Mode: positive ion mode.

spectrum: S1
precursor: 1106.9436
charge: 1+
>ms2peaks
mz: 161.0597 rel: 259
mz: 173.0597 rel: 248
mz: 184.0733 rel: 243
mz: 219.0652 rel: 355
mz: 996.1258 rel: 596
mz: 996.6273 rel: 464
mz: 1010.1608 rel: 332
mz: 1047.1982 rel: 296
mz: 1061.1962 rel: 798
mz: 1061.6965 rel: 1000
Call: Unknown. Energy setting: 25.

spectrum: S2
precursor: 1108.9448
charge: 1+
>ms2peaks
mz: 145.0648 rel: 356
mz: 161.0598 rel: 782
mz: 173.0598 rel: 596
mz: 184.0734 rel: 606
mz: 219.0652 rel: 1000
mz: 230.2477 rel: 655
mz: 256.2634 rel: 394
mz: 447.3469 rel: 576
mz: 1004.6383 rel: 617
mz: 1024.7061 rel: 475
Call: No annotation. Energy setting: 25.

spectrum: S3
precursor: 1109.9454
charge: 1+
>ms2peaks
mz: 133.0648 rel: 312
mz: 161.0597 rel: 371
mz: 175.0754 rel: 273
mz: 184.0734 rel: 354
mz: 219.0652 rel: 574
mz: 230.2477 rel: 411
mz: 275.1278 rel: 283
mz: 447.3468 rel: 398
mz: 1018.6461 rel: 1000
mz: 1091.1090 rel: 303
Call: Unassigned. Energy setting: 25.

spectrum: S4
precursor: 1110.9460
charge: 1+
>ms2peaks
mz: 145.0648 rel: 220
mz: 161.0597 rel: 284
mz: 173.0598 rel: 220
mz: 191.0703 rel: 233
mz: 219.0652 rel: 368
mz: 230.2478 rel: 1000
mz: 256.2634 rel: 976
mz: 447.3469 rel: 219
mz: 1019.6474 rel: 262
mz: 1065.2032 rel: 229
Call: Unknown. Energy setting: 25.

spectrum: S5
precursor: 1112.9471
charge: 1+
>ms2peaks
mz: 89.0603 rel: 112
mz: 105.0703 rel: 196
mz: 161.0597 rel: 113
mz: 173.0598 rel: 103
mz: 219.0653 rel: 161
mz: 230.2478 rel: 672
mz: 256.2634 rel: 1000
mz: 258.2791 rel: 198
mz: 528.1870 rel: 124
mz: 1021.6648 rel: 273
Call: Small ions: 105.0703 C8H9+, 89.0603 C4H9O2+. Energy setting: 25.

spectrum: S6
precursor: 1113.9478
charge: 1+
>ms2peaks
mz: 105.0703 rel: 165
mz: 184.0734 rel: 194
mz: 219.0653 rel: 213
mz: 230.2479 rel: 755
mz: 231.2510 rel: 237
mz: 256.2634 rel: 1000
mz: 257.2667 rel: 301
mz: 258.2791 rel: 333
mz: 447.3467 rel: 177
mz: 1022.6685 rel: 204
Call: Small ions: 105.0703 C8H9+. Energy setting: 25.

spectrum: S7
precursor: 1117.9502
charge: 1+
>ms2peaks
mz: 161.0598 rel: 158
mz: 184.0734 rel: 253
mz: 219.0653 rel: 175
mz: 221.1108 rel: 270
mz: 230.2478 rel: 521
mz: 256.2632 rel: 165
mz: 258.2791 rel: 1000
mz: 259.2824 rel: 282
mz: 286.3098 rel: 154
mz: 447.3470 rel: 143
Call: Not annotated. Energy setting: 25.

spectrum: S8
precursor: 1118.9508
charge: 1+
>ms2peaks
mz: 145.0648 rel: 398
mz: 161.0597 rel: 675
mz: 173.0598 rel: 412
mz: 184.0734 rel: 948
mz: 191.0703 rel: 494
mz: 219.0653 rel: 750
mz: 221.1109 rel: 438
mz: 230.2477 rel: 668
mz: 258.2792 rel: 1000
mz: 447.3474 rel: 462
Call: No confident match or formula. Energy setting: 25.

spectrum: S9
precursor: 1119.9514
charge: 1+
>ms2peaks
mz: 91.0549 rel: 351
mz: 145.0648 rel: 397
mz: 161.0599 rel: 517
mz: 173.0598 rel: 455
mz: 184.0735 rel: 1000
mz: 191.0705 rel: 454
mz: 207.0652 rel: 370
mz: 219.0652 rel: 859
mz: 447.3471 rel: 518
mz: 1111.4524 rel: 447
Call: Small ions: 91.0549 C7H7+. Energy setting: 25.

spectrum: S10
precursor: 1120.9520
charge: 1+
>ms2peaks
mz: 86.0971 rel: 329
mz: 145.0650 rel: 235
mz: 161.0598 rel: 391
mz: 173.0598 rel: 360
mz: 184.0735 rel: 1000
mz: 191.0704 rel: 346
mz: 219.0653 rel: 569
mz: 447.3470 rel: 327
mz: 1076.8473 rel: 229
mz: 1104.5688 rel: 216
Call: Small ions: 86.0971 C5H12N+. Energy setting: 25.

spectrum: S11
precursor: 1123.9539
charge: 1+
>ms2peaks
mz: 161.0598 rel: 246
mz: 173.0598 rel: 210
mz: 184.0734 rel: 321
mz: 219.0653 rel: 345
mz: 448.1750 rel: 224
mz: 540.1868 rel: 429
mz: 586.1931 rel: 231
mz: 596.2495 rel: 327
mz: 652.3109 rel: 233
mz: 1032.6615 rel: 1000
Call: No confident match or formula. Energy setting: 25.

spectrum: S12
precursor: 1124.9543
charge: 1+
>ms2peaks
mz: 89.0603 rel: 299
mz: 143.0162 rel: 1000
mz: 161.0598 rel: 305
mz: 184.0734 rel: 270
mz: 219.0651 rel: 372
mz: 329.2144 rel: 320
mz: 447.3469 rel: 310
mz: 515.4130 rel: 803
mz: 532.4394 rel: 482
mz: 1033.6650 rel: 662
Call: Small ions: 89.0603 C4H9O2+. Energy setting: 25.

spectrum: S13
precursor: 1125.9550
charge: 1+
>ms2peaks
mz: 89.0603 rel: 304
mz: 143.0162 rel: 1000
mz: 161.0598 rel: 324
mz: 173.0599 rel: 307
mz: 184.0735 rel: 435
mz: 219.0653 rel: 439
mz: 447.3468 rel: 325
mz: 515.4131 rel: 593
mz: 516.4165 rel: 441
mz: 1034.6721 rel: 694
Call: Small ions: 89.0603 C4H9O2+. Energy setting: 25.

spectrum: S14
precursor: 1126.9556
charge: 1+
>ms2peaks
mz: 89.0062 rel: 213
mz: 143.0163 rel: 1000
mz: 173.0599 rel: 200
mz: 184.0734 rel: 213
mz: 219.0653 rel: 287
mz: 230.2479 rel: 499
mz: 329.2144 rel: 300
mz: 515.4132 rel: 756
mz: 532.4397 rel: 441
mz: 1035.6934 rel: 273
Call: Not annotated. Energy setting: 25.

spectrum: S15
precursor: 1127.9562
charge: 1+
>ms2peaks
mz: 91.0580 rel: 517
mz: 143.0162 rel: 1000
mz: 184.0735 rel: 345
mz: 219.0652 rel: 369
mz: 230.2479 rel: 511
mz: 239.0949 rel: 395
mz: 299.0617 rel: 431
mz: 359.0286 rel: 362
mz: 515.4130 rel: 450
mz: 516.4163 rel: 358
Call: No annotation. Energy setting: 25.

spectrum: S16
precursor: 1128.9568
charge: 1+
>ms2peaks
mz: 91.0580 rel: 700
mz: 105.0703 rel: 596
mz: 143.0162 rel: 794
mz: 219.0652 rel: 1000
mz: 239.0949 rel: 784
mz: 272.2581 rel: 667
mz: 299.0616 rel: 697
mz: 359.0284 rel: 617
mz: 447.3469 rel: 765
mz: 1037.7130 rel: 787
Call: Small ions: 105.0703 C8H9+. Energy setting: 25.

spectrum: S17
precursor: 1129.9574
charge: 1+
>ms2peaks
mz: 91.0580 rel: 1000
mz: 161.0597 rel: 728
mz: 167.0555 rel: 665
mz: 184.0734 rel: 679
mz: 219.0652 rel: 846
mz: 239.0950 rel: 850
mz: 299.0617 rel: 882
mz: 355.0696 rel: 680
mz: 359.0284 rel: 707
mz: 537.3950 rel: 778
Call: Unknown. Energy setting: 25.

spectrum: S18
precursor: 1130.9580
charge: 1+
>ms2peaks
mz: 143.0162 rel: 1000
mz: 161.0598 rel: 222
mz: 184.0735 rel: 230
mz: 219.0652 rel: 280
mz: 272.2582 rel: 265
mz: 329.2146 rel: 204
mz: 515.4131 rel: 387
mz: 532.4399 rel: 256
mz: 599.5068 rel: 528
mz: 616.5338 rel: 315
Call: Not annotated. Energy setting: 25.

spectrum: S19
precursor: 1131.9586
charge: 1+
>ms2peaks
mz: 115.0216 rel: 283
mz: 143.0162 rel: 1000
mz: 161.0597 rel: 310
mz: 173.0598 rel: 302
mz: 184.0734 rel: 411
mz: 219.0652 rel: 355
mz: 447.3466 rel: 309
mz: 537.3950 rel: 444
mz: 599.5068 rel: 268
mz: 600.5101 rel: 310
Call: Not annotated. Energy setting: 25.

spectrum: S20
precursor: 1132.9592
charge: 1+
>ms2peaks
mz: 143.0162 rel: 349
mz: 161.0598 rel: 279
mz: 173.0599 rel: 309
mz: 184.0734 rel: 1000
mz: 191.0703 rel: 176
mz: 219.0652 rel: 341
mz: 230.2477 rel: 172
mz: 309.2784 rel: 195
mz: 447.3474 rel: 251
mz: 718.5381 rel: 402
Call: No confident match or formula. Energy setting: 25.

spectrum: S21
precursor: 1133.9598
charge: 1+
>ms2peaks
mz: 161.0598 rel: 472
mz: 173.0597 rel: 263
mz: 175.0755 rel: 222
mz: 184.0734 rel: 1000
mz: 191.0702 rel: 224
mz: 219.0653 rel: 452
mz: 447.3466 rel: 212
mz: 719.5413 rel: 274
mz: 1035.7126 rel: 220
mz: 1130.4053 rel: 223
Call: Unknown. Energy setting: 25.

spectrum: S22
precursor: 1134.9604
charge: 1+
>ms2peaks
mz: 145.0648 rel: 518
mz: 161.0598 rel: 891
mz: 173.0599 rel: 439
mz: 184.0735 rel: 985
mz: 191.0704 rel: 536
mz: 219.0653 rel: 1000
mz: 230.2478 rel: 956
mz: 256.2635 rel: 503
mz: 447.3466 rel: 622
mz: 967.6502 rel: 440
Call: No confident match or formula. Energy setting: 25.

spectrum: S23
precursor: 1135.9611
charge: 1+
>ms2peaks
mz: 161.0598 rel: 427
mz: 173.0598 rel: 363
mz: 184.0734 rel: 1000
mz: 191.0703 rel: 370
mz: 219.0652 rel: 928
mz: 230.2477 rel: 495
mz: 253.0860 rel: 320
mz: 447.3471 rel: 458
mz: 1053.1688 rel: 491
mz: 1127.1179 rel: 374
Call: No annotation. Energy setting: 25.

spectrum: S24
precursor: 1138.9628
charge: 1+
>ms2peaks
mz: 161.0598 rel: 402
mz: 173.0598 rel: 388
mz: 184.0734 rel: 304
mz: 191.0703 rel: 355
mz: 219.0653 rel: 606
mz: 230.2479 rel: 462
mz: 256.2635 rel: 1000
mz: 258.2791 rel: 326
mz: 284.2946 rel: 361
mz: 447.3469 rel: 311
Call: Unassigned. Energy setting: 25.

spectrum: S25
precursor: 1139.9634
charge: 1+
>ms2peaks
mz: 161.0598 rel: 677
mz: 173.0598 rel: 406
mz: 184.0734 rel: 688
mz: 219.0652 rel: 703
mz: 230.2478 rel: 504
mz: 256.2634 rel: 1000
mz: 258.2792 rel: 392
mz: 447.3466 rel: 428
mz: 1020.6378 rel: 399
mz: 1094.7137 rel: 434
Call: No confident match or formula. Energy setting: 25.

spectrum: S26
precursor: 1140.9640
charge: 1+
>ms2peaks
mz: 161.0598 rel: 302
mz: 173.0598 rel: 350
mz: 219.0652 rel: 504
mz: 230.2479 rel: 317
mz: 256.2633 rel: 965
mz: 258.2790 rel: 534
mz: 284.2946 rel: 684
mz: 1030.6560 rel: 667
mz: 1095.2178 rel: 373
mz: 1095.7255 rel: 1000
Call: No confident match or formula. Energy setting: 25.

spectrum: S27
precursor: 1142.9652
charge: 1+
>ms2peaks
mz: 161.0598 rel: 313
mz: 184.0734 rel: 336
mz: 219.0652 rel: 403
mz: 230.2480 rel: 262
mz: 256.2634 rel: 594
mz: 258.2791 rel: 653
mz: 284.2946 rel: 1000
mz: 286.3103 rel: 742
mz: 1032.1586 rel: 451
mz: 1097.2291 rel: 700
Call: Unknown. Energy setting: 25.

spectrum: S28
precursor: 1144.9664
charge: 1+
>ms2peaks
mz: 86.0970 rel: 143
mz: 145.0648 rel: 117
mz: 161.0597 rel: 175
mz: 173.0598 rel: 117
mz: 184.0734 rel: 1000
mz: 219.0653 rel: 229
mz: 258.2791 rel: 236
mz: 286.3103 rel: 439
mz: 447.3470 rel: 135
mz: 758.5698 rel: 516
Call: Small ions: 86.0970 C5H12N+. Energy setting: 25.

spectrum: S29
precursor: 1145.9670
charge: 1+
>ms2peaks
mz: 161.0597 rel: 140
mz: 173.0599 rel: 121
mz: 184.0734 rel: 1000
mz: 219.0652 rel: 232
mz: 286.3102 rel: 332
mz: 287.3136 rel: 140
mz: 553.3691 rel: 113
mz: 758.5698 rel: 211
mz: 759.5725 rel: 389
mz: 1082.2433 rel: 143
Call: Unknown. Energy setting: 25.

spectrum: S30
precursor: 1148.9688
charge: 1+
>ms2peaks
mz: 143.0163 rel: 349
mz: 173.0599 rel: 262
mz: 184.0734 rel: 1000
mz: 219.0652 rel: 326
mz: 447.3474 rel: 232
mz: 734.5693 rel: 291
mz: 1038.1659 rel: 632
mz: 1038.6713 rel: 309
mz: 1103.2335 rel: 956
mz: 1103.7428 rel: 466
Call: Not annotated. Energy setting: 25.

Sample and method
Source: Mus musculus
Mass spectrometer: Thermo Q Exactive Plus Orbitrap
Time: 12 weeks
Treatment: 500 nm polystyrene microplastic
Dose: 100 mg/kg body weight weekly
Material: liver
Run details: condition: 500 nm; sample source: Liver
Project: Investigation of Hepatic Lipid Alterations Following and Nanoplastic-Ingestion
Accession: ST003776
